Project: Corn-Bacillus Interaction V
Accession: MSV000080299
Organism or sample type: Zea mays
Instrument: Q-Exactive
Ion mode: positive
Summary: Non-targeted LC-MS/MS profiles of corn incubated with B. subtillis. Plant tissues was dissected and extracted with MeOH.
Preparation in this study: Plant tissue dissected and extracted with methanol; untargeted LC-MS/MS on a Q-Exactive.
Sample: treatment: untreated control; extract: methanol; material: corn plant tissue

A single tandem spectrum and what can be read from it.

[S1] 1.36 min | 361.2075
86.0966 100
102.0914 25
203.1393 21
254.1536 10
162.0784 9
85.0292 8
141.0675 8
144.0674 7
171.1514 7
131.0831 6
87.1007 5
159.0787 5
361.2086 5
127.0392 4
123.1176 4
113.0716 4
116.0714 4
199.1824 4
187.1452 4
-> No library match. No confident formula. Fragments with one fitting formula: 86.0966 C5H12N+, 85.0292 C4H5O2+. Possible markers: 86.0966 (leucine or isoleucine immonium).
